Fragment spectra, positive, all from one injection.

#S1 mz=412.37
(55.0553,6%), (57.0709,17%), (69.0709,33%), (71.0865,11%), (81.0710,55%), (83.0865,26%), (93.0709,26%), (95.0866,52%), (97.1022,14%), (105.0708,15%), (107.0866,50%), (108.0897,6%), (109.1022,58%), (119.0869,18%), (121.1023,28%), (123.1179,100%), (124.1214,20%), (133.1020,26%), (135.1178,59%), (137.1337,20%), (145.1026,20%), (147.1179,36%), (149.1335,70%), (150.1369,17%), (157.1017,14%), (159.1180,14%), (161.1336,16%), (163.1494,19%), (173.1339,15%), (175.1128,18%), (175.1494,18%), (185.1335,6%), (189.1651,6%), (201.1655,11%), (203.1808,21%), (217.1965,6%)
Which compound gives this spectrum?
Low-mass fragments fit 157.1017 C12H13+, 137.1337 C10H17+, 109.1022 C8H13+, 107.0866 C8H11+, 105.0708 C8H9+, 97.1022 C7H13+, 95.0866 C7H11+, 93.0709 C7H9+, 83.0865 C6H11+, 81.0710 C6H9+, 71.0865 C5H11+, 69.0709 C5H9+, 57.0709 C4H9+, 55.0553 C4H7+. Observed at 8.8 min.

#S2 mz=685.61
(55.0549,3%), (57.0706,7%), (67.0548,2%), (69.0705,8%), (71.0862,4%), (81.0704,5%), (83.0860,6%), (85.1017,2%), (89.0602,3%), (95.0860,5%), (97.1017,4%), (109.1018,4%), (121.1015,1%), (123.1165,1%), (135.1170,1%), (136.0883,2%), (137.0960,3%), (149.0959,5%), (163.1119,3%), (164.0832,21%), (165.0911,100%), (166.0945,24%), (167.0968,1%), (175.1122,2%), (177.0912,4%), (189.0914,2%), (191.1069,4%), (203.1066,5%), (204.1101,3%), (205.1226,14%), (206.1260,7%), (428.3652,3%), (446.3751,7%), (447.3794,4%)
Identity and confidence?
Low-mass fragments fit 95.0860 C7H11+, 83.0860 C6H11+, 69.0705 C5H9+, 57.0706 C4H9+. Observed at 9.1 min.

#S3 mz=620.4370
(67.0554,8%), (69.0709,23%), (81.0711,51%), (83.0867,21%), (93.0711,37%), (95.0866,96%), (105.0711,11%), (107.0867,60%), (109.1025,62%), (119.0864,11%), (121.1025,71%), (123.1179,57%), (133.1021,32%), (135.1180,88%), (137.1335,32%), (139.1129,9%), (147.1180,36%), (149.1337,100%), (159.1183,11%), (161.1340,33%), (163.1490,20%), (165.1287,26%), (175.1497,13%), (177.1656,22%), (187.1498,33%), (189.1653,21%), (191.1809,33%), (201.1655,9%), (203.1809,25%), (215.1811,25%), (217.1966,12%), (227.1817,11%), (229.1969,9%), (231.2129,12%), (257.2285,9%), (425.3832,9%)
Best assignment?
Low-mass fragments fit 165.1287 C11H17O+, 139.1129 C9H15O+, 137.1335 C10H17+, 119.0864 C9H11+, 107.0867 C8H11+, 105.0711 C8H9+, 95.0866 C7H11+, 93.0711 C7H9+, 83.0867 C6H11+, 81.0711 C6H9+, 69.0709 C5H9+, 67.0554 C5H7+. Observed at 8.7 min.

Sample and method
Organism: Euphorbiaceae
Mass spectrometer: Q-Exactive Plus
Preparation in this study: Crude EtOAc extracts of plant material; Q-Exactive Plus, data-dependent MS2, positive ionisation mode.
Material: plant crude extract
Setting: New Caledonia
Extract: ethyl acetate
Method: Q-Exactive Plus, ddMS2, positive mode
Data set: New Caledonian Euphorbiaceae part1
